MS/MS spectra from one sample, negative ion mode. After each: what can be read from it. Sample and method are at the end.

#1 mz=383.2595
above 60% of base peak	383.2594 [C25H35O3- (precursor)]
below 5%	163.1113,207.1382 [C13H19O2-],337.2183 [C23H29O2-]
What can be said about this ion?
C25H35O3-; most likely C25H36O3 as [M-H]-. No structure assigned. Confidence 0.99. Elutes at 2156 s. Collision energy 21.5.

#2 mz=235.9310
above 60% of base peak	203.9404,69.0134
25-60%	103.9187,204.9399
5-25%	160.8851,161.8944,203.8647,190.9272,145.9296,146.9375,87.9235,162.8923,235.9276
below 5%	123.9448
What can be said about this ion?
Likely inorganic or metal-containing ion. Confidence 0.80. The spectrum may be mixed. Elutes at 2157 s. Collision energy 21.5.

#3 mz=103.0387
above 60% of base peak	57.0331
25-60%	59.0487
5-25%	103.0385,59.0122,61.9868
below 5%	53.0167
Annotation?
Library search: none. No confident formula. Losses from the precursor: CO2 to 59.0487, CH2O2 to 57.0331. Elutes at 2158 s. Collision energy 21.5.

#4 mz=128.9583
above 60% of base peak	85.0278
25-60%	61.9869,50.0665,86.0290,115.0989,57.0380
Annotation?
Likely inorganic or metal-containing ion. This scan alone may not settle the call. Confidence 0.78. The spectrum may be mixed. Elutes at 2158 s. Collision energy 21.5.

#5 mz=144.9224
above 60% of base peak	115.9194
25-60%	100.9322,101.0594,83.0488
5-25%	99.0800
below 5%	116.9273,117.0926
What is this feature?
Likely inorganic or metal-containing ion. Confidence 0.80. Elutes at 2159 s. Collision energy 21.5.

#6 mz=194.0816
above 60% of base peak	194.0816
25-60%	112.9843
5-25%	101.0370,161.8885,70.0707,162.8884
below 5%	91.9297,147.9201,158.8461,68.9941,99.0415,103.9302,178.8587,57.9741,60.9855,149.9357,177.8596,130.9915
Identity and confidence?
Likely inorganic or metal-containing ion. This scan alone may not settle the call. Confidence 0.78. Elutes at 2159 s. Collision energy 21.5.

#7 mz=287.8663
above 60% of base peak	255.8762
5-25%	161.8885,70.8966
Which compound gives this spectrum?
Likely inorganic or metal-containing ion. This scan alone may not settle the call. Confidence 0.78. Elutes at 2159 s. Collision energy 21.5.

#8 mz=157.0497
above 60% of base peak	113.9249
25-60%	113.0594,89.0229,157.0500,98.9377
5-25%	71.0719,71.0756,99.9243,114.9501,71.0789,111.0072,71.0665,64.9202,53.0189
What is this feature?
Likely inorganic or metal-containing ion. This scan alone may not settle the call. Confidence 0.78. The spectrum may be mixed. Elutes at 2160 s. Collision energy 21.5.

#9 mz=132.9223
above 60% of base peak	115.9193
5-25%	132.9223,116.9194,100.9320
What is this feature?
Likely inorganic or metal-containing ion. This scan alone may not settle the call. Confidence 0.77. Elutes at 2161 s. Collision energy 21.5.

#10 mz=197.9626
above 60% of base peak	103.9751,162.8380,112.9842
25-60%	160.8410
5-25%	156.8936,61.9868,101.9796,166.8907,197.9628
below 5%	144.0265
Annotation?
Likely inorganic or metal-containing ion. Confidence 0.80. The spectrum may be mixed. Elutes at 2161 s. Collision energy 21.5.

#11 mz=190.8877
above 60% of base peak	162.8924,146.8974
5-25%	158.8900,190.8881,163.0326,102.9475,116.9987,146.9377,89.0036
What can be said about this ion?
Likely inorganic or metal-containing ion. Confidence 0.80. Elutes at 2161 s. Collision energy 21.5.

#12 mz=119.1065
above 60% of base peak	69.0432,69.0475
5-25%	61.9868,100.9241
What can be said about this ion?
Likely inorganic or metal-containing ion. This scan alone may not settle the call. Confidence 0.78. The spectrum may be mixed. Elutes at 2162 s. Collision energy 21.5.

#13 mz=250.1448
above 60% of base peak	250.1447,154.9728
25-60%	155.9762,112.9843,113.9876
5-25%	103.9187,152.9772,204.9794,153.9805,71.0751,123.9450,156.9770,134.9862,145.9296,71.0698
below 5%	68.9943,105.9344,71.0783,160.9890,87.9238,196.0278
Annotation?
Likely inorganic or metal-containing ion. Confidence 0.80. The spectrum may be mixed. Elutes at 2162 s. Collision energy 21.5.

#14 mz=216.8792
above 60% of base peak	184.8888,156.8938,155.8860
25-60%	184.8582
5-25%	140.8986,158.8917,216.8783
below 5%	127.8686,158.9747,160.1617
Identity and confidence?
Likely inorganic or metal-containing ion. Confidence 0.80. Elutes at 2163 s. Collision energy 21.5.

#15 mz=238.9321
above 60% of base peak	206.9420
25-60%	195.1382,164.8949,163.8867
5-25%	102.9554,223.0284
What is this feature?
Likely inorganic or metal-containing ion. Confidence 0.80. Elutes at 2163 s. Collision energy 21.5.

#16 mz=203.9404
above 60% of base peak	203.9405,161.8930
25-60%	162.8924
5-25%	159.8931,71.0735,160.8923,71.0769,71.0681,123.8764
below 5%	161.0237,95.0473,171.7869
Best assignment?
Likely inorganic or metal-containing ion. Confidence 0.80. Elutes at 2163 s. Collision energy 21.5.

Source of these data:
Organism or sample type: Solanum lycopersicum
Acquired on: Thermo Q Exactive Plus Orbitrap
This injection: method: C30 reversed phase, negative mode; material: roots; strain: Moneymaker; treatment: hypoxia (48 h waterlogging); extract: isopropanol/chloroform/methanol lipid extraction; chromatography: Reversed phase; Thermo Accucore C30 (150 x 2.1mm,2.6um)
Study: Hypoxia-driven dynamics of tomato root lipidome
